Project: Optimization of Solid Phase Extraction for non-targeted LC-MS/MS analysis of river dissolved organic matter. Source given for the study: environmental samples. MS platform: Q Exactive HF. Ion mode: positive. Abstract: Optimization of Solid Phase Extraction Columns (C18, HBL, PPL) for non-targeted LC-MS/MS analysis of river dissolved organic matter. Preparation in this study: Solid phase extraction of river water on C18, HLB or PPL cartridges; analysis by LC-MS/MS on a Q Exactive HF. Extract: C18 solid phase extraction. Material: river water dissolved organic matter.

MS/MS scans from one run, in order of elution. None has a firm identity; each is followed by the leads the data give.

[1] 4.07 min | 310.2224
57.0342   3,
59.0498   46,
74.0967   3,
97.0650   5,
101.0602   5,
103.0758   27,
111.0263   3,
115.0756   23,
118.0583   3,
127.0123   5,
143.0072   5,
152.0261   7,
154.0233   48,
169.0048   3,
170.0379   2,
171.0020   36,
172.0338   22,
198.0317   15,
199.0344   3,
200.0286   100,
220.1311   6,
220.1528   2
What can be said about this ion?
Likely formula C14H28O6 ([M+NH4]+, ion C14H32NO6+). Some main peaks are unassigned, so the spectrum may be mixed.

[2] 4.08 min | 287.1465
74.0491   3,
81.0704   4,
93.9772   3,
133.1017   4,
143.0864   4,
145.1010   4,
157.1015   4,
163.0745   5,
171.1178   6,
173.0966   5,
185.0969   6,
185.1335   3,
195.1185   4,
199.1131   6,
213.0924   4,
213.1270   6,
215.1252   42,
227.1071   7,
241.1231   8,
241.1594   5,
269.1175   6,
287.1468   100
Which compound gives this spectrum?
Composition C12H24NaO6+; not identified further. A better scan would help confirm this.

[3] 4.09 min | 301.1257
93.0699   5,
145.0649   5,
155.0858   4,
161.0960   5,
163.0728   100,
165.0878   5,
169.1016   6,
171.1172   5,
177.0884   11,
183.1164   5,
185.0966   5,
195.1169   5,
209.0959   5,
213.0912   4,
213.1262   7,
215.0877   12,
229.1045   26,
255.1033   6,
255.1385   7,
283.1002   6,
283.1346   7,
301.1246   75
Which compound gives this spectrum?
Ion formula probably C12H22NaO7+.

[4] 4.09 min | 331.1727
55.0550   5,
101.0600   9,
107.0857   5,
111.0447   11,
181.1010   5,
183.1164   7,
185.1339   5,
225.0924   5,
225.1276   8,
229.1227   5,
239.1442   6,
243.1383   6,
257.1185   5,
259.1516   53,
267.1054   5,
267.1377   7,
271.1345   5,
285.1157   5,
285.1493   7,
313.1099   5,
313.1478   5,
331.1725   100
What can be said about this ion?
Likely formula C14H28O7 ([M+Na]+, ion C14H28NaO7+). Another ion of the same compound would help confirm this.

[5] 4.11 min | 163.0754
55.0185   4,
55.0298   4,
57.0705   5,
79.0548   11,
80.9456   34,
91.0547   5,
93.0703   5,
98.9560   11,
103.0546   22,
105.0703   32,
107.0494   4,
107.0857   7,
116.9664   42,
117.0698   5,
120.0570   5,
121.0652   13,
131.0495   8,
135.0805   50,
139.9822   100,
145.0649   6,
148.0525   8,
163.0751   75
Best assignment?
Mass differences fit CO to 135.0805, C2H2O to 121.0652, C2H4O2 to 103.0546. Composition C10H11O2+; not identified further. May be an in-source fragment.

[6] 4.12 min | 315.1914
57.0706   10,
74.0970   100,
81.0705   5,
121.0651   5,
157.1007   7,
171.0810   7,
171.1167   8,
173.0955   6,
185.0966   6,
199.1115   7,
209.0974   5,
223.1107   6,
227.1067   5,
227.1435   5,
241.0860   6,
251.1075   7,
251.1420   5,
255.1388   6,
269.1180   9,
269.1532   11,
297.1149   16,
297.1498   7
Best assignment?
By mass alone: 121.0651 C8H9O+. No confident formula. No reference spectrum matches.

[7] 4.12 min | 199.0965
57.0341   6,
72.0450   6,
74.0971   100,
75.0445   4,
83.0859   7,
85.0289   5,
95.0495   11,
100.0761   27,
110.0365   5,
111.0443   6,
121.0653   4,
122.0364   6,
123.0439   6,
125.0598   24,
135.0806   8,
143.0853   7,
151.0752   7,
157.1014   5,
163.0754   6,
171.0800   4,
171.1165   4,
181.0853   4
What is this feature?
Composition C10H15O4+; not identified further. Some main peaks are unassigned, so the spectrum may be mixed.

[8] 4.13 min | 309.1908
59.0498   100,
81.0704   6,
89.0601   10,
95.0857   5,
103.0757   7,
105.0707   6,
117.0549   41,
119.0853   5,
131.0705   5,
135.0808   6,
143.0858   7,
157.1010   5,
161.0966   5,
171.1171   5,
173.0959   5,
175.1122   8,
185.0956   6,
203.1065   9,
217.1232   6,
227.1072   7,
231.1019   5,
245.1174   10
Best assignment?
Likely formula C14H28O7 ([M+H]+, ion C14H29O7+).

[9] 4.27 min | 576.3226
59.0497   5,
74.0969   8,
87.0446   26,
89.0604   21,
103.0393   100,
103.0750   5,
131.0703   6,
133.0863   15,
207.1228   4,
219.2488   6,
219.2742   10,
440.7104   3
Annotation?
Likely formula C24H46O14 ([M+NH4]+, ion C24H50NO14+).
Candidates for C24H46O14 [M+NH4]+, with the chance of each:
COC(=O)CCOCCOCCOCCOCCOCCOCCOCCOCCOCCOCC(=O)O 0.23
CC(=O)OCCOCCOCCOCCOCCOCCOCCOCCOCCOCCOCC(=O)O 0.21
O=CCOCCOCCOCCOCCOCCOCCOCCOCCOCCOCCOCC(=O)O 0.14
none of these 0.42

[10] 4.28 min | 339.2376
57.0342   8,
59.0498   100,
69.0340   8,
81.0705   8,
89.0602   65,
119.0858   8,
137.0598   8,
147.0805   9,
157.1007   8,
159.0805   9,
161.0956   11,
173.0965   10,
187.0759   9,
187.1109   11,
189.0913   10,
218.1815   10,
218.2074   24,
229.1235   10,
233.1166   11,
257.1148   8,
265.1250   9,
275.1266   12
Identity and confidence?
Likely formula C16H34O7 ([M+H]+, ion C16H35O7+). Likely class: Organooxygen compounds.

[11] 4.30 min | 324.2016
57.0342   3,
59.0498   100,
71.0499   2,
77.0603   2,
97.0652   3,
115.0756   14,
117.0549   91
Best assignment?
Likely formula C14H26O7 ([M+NH4]+, ion C14H30NO7+).

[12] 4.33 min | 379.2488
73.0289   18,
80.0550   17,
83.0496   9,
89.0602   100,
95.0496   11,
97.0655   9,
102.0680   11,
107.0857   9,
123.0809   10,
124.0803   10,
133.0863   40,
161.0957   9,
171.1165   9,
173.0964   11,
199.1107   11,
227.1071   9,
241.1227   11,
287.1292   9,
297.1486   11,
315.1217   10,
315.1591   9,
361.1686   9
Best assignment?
Ion formula probably C22H35O5+.

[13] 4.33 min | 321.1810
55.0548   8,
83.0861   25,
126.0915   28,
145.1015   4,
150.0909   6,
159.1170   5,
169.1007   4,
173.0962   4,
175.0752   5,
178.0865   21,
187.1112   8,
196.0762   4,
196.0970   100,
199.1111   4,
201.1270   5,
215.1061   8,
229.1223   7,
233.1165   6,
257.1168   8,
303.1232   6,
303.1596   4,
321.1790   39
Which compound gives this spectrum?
Ion formula probably C17H25N2O4+. A better scan would help confirm this.

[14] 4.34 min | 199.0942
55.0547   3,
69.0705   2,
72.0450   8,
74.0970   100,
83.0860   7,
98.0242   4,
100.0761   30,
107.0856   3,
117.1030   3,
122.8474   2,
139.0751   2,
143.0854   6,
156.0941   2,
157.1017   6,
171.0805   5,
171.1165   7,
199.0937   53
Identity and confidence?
Composition C8H16NaO4+; not identified further. Another ion of the same compound would help confirm this. Some main peaks are unassigned, so the spectrum may be mixed.

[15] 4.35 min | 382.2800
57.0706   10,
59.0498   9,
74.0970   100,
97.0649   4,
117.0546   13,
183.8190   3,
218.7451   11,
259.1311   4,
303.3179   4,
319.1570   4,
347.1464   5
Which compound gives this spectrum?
Ion formula probably C18H40NO7+. Another ion of the same compound would help confirm this.

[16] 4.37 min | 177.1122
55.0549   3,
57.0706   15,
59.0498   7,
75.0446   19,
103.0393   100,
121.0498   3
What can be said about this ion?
[M+H]+ of C8H16O4, probably (2-butoxyethoxy)acetic acid, CCCCOCCOCC(=O)O. Likely class: Carboxylic acids and derivatives.
Candidates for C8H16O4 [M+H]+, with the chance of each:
(2-butoxyethoxy)acetic acid, CCCCOCCOCC(=O)O 0.72
none of these 0.28

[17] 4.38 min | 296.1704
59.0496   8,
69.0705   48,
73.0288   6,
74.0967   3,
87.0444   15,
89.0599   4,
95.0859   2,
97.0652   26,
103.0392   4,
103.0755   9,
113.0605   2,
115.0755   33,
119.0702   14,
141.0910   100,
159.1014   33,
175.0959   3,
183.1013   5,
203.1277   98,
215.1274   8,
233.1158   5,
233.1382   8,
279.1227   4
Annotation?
Likely formula C12H22O7 ([M+NH4]+, ion C12H26NO7+).

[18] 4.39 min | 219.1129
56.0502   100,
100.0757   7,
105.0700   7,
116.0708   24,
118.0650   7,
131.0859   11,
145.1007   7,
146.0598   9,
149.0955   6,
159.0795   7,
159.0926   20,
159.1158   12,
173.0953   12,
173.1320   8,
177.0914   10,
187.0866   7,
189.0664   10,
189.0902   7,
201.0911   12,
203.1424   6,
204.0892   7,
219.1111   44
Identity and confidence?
Mass differences fit C2H4O2 to 159.0926. [M+H]+ of C12H14N2O2, probably 4-methoxy-1,5-dimethyl-2-phenylpyrazol-3-one, COc1c(C)n(C)n(-c2ccccc2)c1=O. Likely class: Azoles.
Candidates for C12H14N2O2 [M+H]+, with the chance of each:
4-methoxy-1,5-dimethyl-2-phenylpyrazol-3-one, COc1c(C)n(C)n(-c2ccccc2)c1=O 0.75
none of these 0.25

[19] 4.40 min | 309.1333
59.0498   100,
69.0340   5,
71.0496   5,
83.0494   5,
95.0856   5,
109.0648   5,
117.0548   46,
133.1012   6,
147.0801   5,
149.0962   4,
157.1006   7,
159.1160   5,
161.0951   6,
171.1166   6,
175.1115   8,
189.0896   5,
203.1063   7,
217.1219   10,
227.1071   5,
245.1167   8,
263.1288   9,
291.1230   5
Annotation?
Likely formula C16H20O6 ([M+H]+, ion C16H21O6+).

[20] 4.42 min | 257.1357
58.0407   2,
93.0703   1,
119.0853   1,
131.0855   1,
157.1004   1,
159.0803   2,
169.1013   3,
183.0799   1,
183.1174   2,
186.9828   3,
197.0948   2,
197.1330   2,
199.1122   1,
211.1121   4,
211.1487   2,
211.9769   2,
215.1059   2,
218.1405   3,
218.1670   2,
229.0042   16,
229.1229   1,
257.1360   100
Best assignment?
Probably not a sample metabolite as such: calcium adduct ion, CaC11H25N2S+.

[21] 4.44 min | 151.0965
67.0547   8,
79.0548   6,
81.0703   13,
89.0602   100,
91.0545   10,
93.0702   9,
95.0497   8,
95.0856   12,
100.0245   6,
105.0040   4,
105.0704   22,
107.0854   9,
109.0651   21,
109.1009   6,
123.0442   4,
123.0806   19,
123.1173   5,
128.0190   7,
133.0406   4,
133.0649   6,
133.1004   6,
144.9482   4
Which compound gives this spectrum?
[M+H]+ of C6H14O4, probably Triethylene glycol, OCCOCCOCCO. Likely class: Organooxygen compounds.
Candidates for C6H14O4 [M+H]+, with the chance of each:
Triethylene glycol, OCCOCCOCCO 0.71
none of these 0.29

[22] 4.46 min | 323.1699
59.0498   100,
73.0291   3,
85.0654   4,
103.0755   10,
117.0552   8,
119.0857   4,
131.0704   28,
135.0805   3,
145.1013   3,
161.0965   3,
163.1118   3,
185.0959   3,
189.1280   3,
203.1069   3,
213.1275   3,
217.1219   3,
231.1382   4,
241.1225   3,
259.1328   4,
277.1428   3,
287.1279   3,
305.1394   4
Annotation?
Likely formula C14H26O8 ([M+H]+, ion C14H27O8+).
